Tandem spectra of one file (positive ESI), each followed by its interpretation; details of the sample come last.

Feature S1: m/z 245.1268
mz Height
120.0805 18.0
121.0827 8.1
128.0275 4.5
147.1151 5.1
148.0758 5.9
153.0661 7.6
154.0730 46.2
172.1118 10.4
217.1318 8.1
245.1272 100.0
C14H17N2O2+; most likely C14H16N2O2 as [M+H]+. No structure assigned. This scan alone may not settle the call. Retention 214 s.
Assigned peaks: m/z 245.1272 precursor | m/z 217.1318 C13H17N2O+ (CO lost) | m/z 172.1118 C12H14N+ (C2H3NO2 lost) | m/z 153.0661 C7H9N2O2+ (C7H8 lost) | m/z 148.0758 C9H10NO+ (C5H7NO lost) | m/z 147.1151 C11H15+ (C3H2N2O2 lost) | m/z 120.0805 C8H10N+
Possible structures for C14H16N2O2 [M+H]+ (probability): cyclo(L-Phe-D-Pro), O=C1NC(Cc2ccccc2)C(=O)N2CCCC12: 0.19 | not listed: 0.81

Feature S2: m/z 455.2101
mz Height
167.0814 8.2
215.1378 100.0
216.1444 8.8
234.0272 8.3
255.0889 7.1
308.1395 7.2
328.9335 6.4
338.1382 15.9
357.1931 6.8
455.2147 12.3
Tentative composition C20H31N4O8+. This scan alone may not settle the call. Retention 156 s.
Assigned peaks: m/z 455.2147 precursor | m/z 308.1395 C18H18N3O2+ | m/z 215.1378 C10H19N2O3+ | m/z 167.0814 C8H11N2O2+
Possible structures for C20H30N4O8 [M+H]+ (probability): CC(C)C(NC(=O)C1CCCN1C(=O)C(CCC(=O)O)NC(=O)C1CCC(=O)N1)C(=O)O (in silico): 0.10 | not listed: 0.90

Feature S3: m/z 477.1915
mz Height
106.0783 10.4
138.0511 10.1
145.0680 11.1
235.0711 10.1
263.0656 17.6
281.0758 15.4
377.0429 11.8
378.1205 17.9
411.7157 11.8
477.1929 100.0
Tentative composition C20H30N4NaO8+. This ion alone may not settle the call. Retention 156 s.
Assigned peaks: m/z 477.1929 precursor | m/z 378.1205 C18H20NO8+ (C2H10N3Na lost)

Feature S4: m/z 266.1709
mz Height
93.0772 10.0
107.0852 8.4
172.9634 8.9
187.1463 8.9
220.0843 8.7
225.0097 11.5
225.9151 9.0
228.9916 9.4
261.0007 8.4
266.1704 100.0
The ion is C13H25NNaO3+. This ion alone may not settle the call. Retention 364 s.

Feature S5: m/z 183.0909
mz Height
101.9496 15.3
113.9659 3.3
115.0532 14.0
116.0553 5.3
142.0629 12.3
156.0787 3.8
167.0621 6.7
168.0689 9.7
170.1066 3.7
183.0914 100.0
Tentative composition C12H11N2+. Retention 202 s.

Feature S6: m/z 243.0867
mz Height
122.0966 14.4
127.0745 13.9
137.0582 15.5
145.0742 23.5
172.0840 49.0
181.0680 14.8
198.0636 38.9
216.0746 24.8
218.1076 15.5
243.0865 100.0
Tentative composition C12H11N4O2+. Retention 258 s.

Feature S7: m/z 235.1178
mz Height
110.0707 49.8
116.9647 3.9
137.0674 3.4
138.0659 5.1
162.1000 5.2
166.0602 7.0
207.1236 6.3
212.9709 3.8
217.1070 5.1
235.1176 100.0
[M+H]+ of C11H14N4O2, probably Cyclo(his-pro), O=C1C(Cc2cnc[nH]2)N=C(O)C2CCCN12. Likely class: Carboxylic acids and derivatives. This scan alone may not settle the call. Retention 25 s.
Assigned peaks: m/z 235.1176 precursor | m/z 217.1070 C11H13N4O+ (H2O lost) | m/z 207.1236 C10H15N4O+ (CO lost) | m/z 166.0602 C7H8N3O2+ (C4H7N lost) | m/z 138.0659 C6H8N3O+ (C5H7NO lost) | m/z 110.0707 C5H8N3+ histidine immonium
Possible structures for C11H14N4O2 [M+H]+ (probability): Cyclo(his-pro), O=C1C(Cc2cnc[nH]2)N=C(O)C2CCCN12: 0.81 | not listed: 0.19

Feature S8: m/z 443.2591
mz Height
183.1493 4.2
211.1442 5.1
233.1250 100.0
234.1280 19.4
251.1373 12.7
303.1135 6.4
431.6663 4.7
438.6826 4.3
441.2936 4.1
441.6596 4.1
Tentative composition C22H36N4NaO4+. This scan alone may not settle the call. Retention 200 s.
Assigned peaks: m/z 183.1493 C10H19N2O+

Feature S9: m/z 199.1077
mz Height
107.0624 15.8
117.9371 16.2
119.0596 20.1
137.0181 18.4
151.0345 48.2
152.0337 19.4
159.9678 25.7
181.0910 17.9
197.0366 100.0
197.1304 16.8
Tentative composition C9H15N2O3+. This scan alone may not settle the call. Much of the strong signal is not assigned to this ion. Retention 37 s.

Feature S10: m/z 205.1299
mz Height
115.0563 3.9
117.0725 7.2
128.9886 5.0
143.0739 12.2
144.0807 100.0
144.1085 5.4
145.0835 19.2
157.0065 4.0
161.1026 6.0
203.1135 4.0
Tentative composition C10H18N2NaO+. This scan alone may not settle the call. Much of the strong signal is not assigned to this ion. Retention 261 s.

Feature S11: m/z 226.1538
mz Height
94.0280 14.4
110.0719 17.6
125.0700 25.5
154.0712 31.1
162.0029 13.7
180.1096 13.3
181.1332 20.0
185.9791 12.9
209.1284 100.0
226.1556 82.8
The ion is C11H20N3O2+. This scan alone may not settle the call. Retention 29 s.

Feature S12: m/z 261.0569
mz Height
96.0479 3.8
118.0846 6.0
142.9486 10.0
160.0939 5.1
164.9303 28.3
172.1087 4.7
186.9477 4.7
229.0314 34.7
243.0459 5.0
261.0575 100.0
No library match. No confident formula. Losses from the precursor: H2O to 243.0459, CH4O to 229.0314. Retention 18 s.

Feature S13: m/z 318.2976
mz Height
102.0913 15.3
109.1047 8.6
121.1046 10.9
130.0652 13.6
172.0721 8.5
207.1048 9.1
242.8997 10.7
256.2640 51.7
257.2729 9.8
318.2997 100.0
Tentative composition C18H40NO3+. This scan alone may not settle the call. Retention 429 s.

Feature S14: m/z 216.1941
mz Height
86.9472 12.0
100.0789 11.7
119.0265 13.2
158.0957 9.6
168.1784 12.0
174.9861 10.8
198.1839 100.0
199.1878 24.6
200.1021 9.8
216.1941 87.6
C12H26NO2+; most likely C12H25NO2 as [M+H]+. No structure assigned. This scan alone may not settle the call. Retention 276 s.
Assigned peaks: m/z 216.1941 precursor | m/z 198.1839 C12H24NO+ (H2O lost)

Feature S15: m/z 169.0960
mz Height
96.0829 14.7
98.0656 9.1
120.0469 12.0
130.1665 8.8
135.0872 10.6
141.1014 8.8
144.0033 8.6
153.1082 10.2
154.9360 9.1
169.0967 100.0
Tentative composition C8H13N2O2+. This scan alone may not settle the call. Retention 42 s.

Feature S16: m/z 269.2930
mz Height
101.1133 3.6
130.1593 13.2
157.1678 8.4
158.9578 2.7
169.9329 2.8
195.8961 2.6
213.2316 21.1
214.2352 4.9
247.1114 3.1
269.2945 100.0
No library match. No confident formula. Low-mass fragments fit 157.1678 C9H21N2+, 130.1593 C8H20N+. Retention 453 s.

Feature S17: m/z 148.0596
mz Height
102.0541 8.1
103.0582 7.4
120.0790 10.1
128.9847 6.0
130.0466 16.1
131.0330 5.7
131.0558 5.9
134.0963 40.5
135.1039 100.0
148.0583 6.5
Tentative composition C5H10NO4+. This scan alone may not settle the call. Much of the strong signal is not assigned to this ion. Retention 21 s.

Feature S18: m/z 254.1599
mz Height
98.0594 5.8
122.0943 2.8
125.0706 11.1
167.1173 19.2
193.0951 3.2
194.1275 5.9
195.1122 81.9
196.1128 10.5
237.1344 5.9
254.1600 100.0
Tentatively Verpacamide A, NC(N)=NCCCC1NC(=O)C2CCCN2C1=O or a related isomer (C11H19N5O2, [M+H]+). This scan alone may not settle the call. Retention 37 s.
Assigned peaks: m/z 254.1600 precursor | m/z 237.1344 C11H17N4O2+ (NH3 lost) | m/z 195.1122 C10H15N2O2+ (CH5N3 lost) | m/z 194.1275 C10H16N3O+ (CH4N2O lost) | m/z 167.1173 C9H15N2O+ (C2H5N3O lost) | m/z 125.0706 C6H9N2O+ | m/z 98.0594 C5H8NO+
Possible structures for C11H19N5O2 [M+H]+ (probability): Verpacamide A, NC(N)=NCCCC1NC(=O)C2CCCN2C1=O: 0.52 | not listed: 0.48

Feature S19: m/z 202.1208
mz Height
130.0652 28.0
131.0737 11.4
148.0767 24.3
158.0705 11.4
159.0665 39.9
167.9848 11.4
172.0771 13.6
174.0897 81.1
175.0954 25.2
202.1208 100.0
[M+H]+ of C13H15NO; best candidate, uncertain: 6-ethoxy-2,4-dimethylquinoline, CCOc1ccc2nc(C)cc(C)c2c1. This scan alone may not settle the call. Retention 229 s.
Assigned peaks: m/z 202.1208 precursor | m/z 174.0897 C11H12NO+ (C2H4 lost) | m/z 172.0771 C11H10NO+ (C2H6 lost) | m/z 148.0767 C9H10NO+ (C4H6 lost) | m/z 130.0652 C9H8N+ (C4H8O lost)
Possible structures for C13H15NO [M+H]+ (probability): 6-ethoxy-2,4-dimethylquinoline, CCOc1ccc2nc(C)cc(C)c2c1: 0.60 | not listed: 0.40

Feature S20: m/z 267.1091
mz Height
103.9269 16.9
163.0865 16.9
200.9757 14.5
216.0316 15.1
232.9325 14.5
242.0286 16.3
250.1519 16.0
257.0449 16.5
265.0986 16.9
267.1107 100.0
The ion is C14H16N2NaO2+. This ion alone may not settle the call. Much of the strong signal is not assigned to this ion. Retention 228 s.

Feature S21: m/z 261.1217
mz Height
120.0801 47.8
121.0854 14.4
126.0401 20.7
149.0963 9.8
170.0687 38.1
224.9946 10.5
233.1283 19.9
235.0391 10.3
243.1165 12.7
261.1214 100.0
The ion is C14H17N2O3+. This scan alone may not settle the call. Retention 181 s.

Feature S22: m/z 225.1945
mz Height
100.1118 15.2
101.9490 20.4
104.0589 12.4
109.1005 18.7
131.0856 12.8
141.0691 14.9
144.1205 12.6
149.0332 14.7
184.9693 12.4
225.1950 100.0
Tentative composition C13H25N2O+. This scan alone may not settle the call. Much of the strong signal is not assigned to this ion. Retention 401 s.

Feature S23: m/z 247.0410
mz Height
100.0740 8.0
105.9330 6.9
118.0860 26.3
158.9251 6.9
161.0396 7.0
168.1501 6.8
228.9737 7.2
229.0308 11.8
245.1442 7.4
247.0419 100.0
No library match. No confident formula. Losses from the precursor: H2O to 229.0308, C3H2O3 to 161.0396. Retention 19 s.

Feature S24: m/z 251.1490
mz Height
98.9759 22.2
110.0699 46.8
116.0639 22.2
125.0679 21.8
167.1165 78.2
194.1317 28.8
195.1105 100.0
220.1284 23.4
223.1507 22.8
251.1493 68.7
The ion is C12H19N4O2+. This scan alone may not settle the call. Much of the strong signal is not assigned to this ion. Retention 33 s.

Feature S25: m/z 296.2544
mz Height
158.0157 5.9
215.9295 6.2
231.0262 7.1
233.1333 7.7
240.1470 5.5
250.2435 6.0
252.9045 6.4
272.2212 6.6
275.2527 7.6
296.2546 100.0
Tentative composition C16H35NNaO2+. This ion alone may not settle the call. Retention 423 s.

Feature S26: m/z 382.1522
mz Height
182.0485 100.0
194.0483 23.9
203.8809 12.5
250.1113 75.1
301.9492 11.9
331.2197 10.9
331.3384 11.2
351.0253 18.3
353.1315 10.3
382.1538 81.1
[M+H]+ of C16H23N5O4S; best candidate, uncertain: CSc1nc(NCC=C(C)C)c2ncn(C3OC(CO)C(O)C3O)c2n1. This scan alone may not settle the call. Retention 357 s.
Assigned peaks: m/z 382.1538 precursor | m/z 250.1113 C11H16N5S+
Possible structures for C16H23N5O4S [M+H]+ (probability): CSc1nc(NCC=C(C)C)c2ncn(C3OC(CO)C(O)C3O)c2n1: 0.62 | not listed: 0.38

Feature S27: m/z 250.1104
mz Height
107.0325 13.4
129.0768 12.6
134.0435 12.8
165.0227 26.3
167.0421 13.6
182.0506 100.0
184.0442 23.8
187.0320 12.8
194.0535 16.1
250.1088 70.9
Tentative composition C11H16N5S+. This scan alone may not settle the call. Retention 345 s.

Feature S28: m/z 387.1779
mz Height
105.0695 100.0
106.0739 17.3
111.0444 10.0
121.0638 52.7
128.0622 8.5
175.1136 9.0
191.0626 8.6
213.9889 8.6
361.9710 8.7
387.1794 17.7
Tentative composition C22H27O6+. This scan alone may not settle the call. Retention 435 s.
Assigned peaks: m/z 387.1794 precursor | m/z 121.0638 C8H9O+ | m/z 111.0444 C6H7O2+ | m/z 105.0695 C8H9+
Possible structures for C22H26O6 [M+H]+ (probability): Cc1ccc(C2OC3COC(c4ccc(C)cc4)OC3C(C(O)CO)O2)cc1: 0.28 | Cc1cccc(C2OC3COC(c4cccc(C)c4)OC3C(C(O)CO)O2)c1: 0.05 | Cc1ccc(C2OC3COC(c4ccccc4C)OC3C(C(O)CO)O2)cc1: 0.03 | not listed: 0.64

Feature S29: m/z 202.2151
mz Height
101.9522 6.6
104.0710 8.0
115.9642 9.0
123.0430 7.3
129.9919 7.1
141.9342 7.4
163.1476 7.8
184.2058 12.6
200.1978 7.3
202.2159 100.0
Tentative composition C12H28NO+. This scan alone may not settle the call. Retention 355 s.

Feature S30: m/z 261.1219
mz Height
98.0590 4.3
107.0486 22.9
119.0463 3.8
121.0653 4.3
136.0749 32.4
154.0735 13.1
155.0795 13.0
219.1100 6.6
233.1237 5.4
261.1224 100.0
Tentatively cyclo(tyrosyl-prolyl), O=C1NC(Cc2ccc(O)cc2)C(=O)N2CCCC12 or a related isomer (C14H16N2O3, [M+H]+). Likely class: Carboxylic acids and derivatives. Retention 118 s.
Assigned peaks: m/z 261.1224 precursor | m/z 219.1100 C12H15N2O2+ (C2H2O lost) | m/z 155.0795 C7H11N2O2+ | m/z 136.0749 C8H10NO+ | m/z 121.0653 C8H9O+ | m/z 119.0463 C3H7N2O3+ | m/z 107.0486 C7H7O+ | m/z 98.0590 C5H8NO+
Possible structures for C14H16N2O3 [M+H]+ (probability): cyclo(tyrosyl-prolyl), O=C1NC(Cc2ccc(O)cc2)C(=O)N2CCCC12: 0.58 | not listed: 0.42

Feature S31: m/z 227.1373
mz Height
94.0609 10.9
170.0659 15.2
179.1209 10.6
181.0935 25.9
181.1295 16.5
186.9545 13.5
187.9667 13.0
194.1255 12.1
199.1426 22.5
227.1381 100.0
Tentative composition C11H19N2O3+. This scan alone may not settle the call. Retention 142 s.

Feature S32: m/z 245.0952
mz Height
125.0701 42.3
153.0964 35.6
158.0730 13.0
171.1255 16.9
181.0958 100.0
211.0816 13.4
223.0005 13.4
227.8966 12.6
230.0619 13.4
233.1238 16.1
Tentative composition C10H17N2O3S+. This scan alone may not settle the call. Retention 42 s.

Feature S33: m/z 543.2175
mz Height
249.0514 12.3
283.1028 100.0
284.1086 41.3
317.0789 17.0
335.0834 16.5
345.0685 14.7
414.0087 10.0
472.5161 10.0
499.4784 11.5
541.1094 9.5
The ion is C28H32N4NaO6+. This scan alone may not settle the call. Retention 120 s.
Assigned peaks: m/z 345.0685 C19H14NaO5+

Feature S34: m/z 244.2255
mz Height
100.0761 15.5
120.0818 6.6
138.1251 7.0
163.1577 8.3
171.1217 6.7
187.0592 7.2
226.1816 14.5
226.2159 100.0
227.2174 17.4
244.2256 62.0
Tentative composition C14H30NO2+. This scan alone may not settle the call. Retention 366 s.
Assigned peaks: m/z 244.2256 precursor | m/z 226.2159 C14H28NO+ (H2O lost) | m/z 100.0761 C5H10NO+

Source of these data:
Source: Actinomyces meyeri
Mass spectrometer: maXis
Material: biofilm extract
Title: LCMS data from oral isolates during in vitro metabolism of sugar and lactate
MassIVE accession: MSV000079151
